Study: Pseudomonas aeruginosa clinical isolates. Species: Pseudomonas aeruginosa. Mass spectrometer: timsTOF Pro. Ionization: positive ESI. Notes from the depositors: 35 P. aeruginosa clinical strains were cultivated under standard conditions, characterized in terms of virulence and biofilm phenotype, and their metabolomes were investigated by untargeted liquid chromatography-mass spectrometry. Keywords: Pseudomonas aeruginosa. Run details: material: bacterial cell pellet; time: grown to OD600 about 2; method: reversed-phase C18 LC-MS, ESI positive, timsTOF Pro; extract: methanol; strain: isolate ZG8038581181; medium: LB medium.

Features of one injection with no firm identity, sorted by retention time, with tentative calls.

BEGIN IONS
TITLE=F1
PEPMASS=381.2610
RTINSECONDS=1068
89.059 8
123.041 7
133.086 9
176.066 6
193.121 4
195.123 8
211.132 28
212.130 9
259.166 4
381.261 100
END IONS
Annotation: By mass alone: 133.086 C6H13O3+, 89.059 C4H9O2+. Commonly read as 133.086 (polyethylene glycol unit), 89.059 (polyethylene glycol unit), though other structures fit. No formula scored well. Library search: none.

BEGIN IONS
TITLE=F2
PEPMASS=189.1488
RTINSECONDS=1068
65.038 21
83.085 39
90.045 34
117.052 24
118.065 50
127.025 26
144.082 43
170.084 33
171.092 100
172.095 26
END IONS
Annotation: Tentative composition C10H21O3+. This scan alone may not settle the call.

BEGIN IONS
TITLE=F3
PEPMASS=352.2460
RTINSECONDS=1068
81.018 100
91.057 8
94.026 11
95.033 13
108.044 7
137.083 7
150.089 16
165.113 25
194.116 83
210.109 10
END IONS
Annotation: Ion C18H35NNaO4+, likely [M+Na]+ of C18H35NO4; structure open. (p = 0.75).
Possible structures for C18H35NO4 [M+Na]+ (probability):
0.19 CCCCCCCCC1OOC(CCCCCCCC(N)=O)O1 (in silico)
0.81 something else
Assigned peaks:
81.018: CH5O4+
94.026: C3H5NNaO+
108.044: C6H6NO+
150.089: C7H13NNaO+
165.113: C7H17O4+ loss of C11H18NNa
194.116: C9H17NNaO2+ loss of C9H18O2

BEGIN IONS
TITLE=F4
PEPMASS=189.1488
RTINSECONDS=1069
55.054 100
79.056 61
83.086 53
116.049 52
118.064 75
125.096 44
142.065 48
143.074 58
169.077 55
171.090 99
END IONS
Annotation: By mass alone: 83.086 C6H11+, 55.054 C4H7+. No formula scored well. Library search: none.

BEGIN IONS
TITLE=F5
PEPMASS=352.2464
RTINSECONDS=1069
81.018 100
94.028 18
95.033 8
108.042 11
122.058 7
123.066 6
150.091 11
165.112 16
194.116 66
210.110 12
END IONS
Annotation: Ion C18H35NNaO4+, likely [M+Na]+ of C18H35NO4; structure open. (p = 0.76).
Possible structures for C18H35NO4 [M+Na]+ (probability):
0.19 CCCCCCCCC1OOC(CCCCCCCC(N)=O)O1 (in silico)
0.81 something else
Assigned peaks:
81.018: CH5O4+
94.028: C5H4NO+
108.042: C4H7NNaO+
122.058: C5H9NNaO+
123.066: C4H11O4+
150.091: C9H12NO+
165.112: C7H17O4+ loss of C11H18NNa
194.116: C9H17NNaO2+ loss of C9H18O2
210.110: C9H17NNaO3+ loss of C9H18O

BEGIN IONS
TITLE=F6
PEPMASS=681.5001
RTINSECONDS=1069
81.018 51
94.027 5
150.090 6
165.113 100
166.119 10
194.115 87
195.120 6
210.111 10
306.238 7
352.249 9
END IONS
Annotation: Tentative composition C36H70N2NaO8+. This ion alone may not settle the call. (p = 0.64).
Assigned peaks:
81.018: CH5O4+
94.027: C3H5NNaO+
150.090: C7H13NNaO+
165.113: C7H17O4+
194.115: C9H17NNaO2+
210.111: C9H17NNaO3+
352.249: C20H34NO4+

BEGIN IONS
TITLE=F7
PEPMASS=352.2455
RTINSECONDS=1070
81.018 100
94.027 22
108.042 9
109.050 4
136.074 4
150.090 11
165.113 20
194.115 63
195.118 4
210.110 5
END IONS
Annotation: Ion C18H35NNaO4+, likely [M+Na]+ of C18H35NO4; structure open. (p = 0.77).
Possible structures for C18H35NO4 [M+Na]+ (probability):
0.19 CCCCCCCCC1OOC(CCCCCCCC(N)=O)O1 (in silico)
0.81 something else
Assigned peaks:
81.018: CH5O4+
94.027: C3H5NNaO+
108.042: C4H7NNaO+
109.050: C3H9O4+
136.074: C6H11NNaO+
194.115: C9H17NNaO2+ loss of C9H18O2
210.110: C9H17NNaO3+ loss of C9H18O

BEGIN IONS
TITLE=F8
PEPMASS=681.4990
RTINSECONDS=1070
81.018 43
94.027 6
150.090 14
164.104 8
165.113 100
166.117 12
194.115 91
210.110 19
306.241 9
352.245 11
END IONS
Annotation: Tentative composition C36H70N2NaO8+. This ion alone may not settle the call. (p = 0.63).
Assigned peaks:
81.018: CH5O4+
94.027: C3H5NNaO+
150.090: C7H13NNaO+
164.104: C8H15NNaO+
165.113: C7H17O4+
194.115: C9H17NNaO2+
210.110: C9H17NNaO3+
306.241: C17H33NNaO2+
352.245: C18H35NNaO4+

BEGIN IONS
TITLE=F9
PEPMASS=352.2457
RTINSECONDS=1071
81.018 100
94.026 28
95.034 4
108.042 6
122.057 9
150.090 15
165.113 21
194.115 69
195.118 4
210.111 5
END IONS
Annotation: Ion C18H35NNaO4+, likely [M+Na]+ of C18H35NO4; structure open. (p = 0.78).
Possible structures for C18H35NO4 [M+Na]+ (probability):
0.19 CCCCCCCCC1OOC(CCCCCCCC(N)=O)O1 (in silico)
0.81 something else
Assigned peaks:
81.018: CH5O4+
94.026: C3H5NNaO+
95.034: C2H7O4+
108.042: C4H7NNaO+
122.057: C5H9NNaO+
150.090: C7H13NNaO+
165.113: C7H17O4+ loss of C11H18NNa
194.115: C9H17NNaO2+ loss of C9H18O2
210.111: C9H17NNaO3+ loss of C9H18O

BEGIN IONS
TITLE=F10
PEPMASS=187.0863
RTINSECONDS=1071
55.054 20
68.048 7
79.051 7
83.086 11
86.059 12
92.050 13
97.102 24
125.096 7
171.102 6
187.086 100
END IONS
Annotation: Tentative composition C11H11N2O+. This scan alone may not settle the call.

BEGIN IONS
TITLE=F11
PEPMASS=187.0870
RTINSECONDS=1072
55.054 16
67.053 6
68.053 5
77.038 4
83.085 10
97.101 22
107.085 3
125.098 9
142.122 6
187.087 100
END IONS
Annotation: Tentative composition C11H11N2O+. This scan alone may not settle the call.

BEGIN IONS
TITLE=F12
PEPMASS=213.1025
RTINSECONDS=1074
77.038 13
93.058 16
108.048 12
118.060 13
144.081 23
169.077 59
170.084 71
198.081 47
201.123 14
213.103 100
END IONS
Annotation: The ion is C13H13N2O+. This scan alone may not settle the call.

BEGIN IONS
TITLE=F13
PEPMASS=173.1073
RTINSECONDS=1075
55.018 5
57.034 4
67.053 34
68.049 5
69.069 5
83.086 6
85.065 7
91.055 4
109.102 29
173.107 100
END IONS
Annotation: Tentative composition C11H13N2+.

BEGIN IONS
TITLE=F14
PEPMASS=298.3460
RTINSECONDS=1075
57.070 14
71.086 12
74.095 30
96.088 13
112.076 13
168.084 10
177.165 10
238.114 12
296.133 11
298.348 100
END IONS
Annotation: The ion is C20H44N+. This scan alone may not settle the call.

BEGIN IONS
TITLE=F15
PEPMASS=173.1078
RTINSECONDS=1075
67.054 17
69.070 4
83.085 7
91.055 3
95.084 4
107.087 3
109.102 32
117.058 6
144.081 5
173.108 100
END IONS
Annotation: The ion is C11H13N2+.

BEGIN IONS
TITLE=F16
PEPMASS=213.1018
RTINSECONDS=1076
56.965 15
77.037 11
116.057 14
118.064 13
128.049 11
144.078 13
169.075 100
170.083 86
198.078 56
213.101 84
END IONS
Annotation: The ion is C13H13N2O+. This scan alone may not settle the call.

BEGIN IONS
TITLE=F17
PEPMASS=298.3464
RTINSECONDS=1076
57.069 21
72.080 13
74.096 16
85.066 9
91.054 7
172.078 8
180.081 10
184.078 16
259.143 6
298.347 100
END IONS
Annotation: The ion is C20H44N+.

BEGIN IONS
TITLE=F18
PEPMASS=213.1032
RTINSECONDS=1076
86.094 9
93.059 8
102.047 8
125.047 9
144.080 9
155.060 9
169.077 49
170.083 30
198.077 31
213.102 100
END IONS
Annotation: Tentatively Harmine, COc1ccc2c(c1)[nH]c1c(C)nccc12 or a related isomer (C13H12N2O, [M+H]+). This scan alone may not settle the call. (p = 0.54).
Possible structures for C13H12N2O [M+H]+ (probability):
0.29 6-Methoxyharman, COc1ccc2[nH]c3c(C)nccc3c2c1
0.15 Harmine, COc1ccc2c(c1)[nH]c1c(C)nccc12
0.56 something else
Assigned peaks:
102.047: C8H6+•
144.080: C10H10N+ loss of C3H3NO
155.060: C10H7N2+ loss of C3H6O
169.077: C11H9N2+ loss of C2H4O
170.083: C11H10N2+•
213.102: C13H13N2O+ (precursor)

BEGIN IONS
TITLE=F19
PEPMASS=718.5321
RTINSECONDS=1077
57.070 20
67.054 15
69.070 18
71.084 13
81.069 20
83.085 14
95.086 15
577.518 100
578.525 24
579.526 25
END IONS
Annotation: By mass alone: 95.086 C7H11+, 81.069 C6H9+, 69.070 C5H9+, 67.054 C5H7+, 57.070 C4H9+. No formula scored well. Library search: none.

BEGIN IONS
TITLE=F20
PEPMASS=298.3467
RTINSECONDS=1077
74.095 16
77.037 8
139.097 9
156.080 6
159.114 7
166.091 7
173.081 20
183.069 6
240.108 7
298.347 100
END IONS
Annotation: Tentative composition C20H44N+.

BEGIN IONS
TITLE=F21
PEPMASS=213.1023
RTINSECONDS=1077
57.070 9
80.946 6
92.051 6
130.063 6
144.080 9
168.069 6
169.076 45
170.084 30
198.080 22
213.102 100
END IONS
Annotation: Ion C13H13N2O+, likely [M+H]+ of C13H12N2O; structure open. This scan alone may not settle the call. (p = 0.82).
Possible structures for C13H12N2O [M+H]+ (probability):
0.35 Harmine, COc1ccc2c(c1)[nH]c1c(C)nccc12
0.10 6-Methoxyharman, COc1ccc2[nH]c3c(C)nccc3c2c1
0.07 7-methoxy-1-methyl-2H-pyrido[3,4-b]indole, COc1ccc2c3cc[nH]c(C)c-3nc2c1
0.48 something else
Assigned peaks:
144.080: C10H10N+ loss of C3H3NO
168.069: C11H8N2+•
169.076: C11H9N2+ loss of C2H4O
170.084: C11H10N2+•
213.102: C13H13N2O+ (precursor)

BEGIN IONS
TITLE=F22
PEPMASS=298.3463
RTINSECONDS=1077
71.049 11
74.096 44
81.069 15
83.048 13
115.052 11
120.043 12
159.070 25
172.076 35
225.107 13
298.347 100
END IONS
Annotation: The ion is C20H44N+.

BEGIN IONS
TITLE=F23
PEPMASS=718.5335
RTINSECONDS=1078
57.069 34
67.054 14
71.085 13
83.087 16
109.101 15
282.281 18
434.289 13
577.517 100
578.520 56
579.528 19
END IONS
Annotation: Neutral losses: C2H8NO4P to 577.517. By mass alone: 109.101 C8H13+, 71.085 C5H11+, 67.054 C5H7+. No formula scored well. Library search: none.

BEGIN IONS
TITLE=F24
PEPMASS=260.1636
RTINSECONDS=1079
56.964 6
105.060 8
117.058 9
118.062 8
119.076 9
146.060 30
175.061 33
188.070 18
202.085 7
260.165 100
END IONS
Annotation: Ion C16H22NO2+, likely [M+H]+ of C16H21NO2; structure open.

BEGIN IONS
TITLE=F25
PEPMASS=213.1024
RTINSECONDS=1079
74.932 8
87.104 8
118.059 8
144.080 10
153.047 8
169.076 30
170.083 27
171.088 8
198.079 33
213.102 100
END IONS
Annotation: Ion C13H13N2O+, likely [M+H]+ of C13H12N2O; structure open. (p = 0.88).
Possible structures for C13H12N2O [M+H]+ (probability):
0.39 Harmine, COc1ccc2c(c1)[nH]c1c(C)nccc12
0.12 6-Methoxyharman, COc1ccc2[nH]c3c(C)nccc3c2c1
0.49 something else
Assigned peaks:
169.076: C11H9N2+ loss of C2H4O
170.083: C11H10N2+•
198.079: C12H10N2O+•
213.102: C13H13N2O+ (precursor)

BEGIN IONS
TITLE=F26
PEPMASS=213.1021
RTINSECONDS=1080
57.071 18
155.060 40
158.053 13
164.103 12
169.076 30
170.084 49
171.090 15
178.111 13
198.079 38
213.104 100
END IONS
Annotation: [M+H]+ of C13H12N2O, probably Harmine, COc1ccc2c(c1)[nH]c1c(C)nccc12. Likely class: Harmala alkaloids. (p = 0.83).
Possible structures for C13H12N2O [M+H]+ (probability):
0.83 Harmine, COc1ccc2c(c1)[nH]c1c(C)nccc12
0.17 something else
Assigned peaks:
155.060: C10H7N2+ loss of C3H6O
169.076: C11H9N2+ loss of C2H4O
170.084: C11H10N2+•
198.079: C12H10N2O+•
213.104: C13H13N2O+ (precursor)

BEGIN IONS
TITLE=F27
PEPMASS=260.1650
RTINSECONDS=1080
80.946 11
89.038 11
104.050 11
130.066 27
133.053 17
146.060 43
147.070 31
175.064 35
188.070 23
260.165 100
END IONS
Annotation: [M+H]+ of C16H21NO2; best candidate, uncertain: 2-heptyl-3-hydroxy-4(1H)-Quinolone, CCCCCCCc1nc2ccccc2c(O)c1O. (p = 0.68).
Possible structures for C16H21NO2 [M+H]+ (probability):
0.68 2-heptyl-3-hydroxy-4(1H)-Quinolone, CCCCCCCc1nc2ccccc2c(O)c1O
0.32 something else
Assigned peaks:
89.038: C7H5+ loss of C9H17NO2
104.050: C7H6N+ loss of C9H16O2
133.053: C8H7NO+•
146.060: C9H8NO+ loss of C7H14O
175.064: C10H9NO2+•
188.070: C11H10NO2+ loss of C5H12
260.165: C16H22NO2+ (precursor)

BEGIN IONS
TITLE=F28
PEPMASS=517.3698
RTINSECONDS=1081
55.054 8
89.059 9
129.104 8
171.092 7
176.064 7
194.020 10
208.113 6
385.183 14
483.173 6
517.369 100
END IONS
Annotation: By mass alone: 171.092 C11H11N2+, 55.054 C4H7+. No formula scored well. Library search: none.

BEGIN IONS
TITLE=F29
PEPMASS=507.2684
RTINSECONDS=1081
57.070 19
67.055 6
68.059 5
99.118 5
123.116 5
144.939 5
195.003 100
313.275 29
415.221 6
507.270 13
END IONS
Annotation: Probably LPG 16:0, C22H45O9P, as [M+Na]+. (p = 0.81).
Assigned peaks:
57.070: C4H9+
67.055: C5H7+
195.003: C3H9NaO6P+
415.221: C19H37NaO6P+ loss of C3H8O3
507.270: C22H45NaO9P+ (precursor)

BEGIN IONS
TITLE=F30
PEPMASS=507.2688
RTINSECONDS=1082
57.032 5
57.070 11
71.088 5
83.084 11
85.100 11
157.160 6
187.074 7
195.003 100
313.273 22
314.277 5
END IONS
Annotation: Tentatively the lipid LPG 16:0 (C22H45O9P, [M+Na]+). This scan alone may not settle the call. (p = 0.54).
Assigned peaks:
57.070: C4H9+
157.160: C10H21O+
195.003: C3H9NaO6P+
313.273: C19H37O3+ loss of C3H8NaO6P

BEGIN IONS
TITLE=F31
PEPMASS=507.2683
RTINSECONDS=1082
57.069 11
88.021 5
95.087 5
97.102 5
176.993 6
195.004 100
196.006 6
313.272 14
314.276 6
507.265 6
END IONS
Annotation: Tentatively the lipid LPG 16:0 (C22H45O9P, [M+Na]+). This scan alone may not settle the call. (p = 0.54).
Assigned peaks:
57.069: C4H9+
176.993: C3H7NaO5P+
195.004: C3H9NaO6P+
507.265: C22H45NaO9P+ (precursor)

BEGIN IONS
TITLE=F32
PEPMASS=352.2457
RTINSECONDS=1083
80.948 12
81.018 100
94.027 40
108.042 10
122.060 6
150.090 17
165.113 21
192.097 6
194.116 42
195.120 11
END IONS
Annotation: Ion C18H35NNaO4+, likely [M+Na]+ of C18H35NO4; structure open. (p = 0.75).
Possible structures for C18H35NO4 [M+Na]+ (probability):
0.19 CCCCCCCCC1OOC(CCCCCCCC(N)=O)O1 (in silico)
0.81 something else
Assigned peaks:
81.018: CH5O4+
94.027: C3H5NNaO+
108.042: C4H7NNaO+
122.060: C7H8NO+
150.090: C7H13NNaO+
165.113: C7H17O4+ loss of C11H18NNa
194.116: C9H17NNaO2+ loss of C9H18O2

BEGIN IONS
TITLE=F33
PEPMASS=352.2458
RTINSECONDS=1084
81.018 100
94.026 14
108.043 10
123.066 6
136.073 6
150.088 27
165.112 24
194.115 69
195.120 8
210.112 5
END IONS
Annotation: Ion C18H35NNaO4+, likely [M+Na]+ of C18H35NO4; structure open. (p = 0.76).
Possible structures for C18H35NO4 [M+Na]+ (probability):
0.19 CCCCCCCCC1OOC(CCCCCCCC(N)=O)O1 (in silico)
0.81 something else
Assigned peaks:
81.018: CH5O4+
94.026: C3H5NNaO+
108.043: C4H7NNaO+
123.066: C4H11O4+
136.073: C6H11NNaO+
165.112: C7H17O4+ loss of C11H18NNa
194.115: C9H17NNaO2+ loss of C9H18O2

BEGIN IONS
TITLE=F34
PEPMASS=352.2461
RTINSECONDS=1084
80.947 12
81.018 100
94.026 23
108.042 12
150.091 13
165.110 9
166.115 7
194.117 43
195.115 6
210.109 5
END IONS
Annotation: Ion C18H35NNaO4+, likely [M+Na]+ of C18H35NO4; structure open. (p = 0.75).
Possible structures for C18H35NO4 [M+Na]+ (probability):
0.19 CCCCCCCCC1OOC(CCCCCCCC(N)=O)O1 (in silico)
0.81 something else
Assigned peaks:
81.018: CH5O4+
94.026: C3H5NNaO+
108.042: C4H7NNaO+
150.091: C9H12NO+
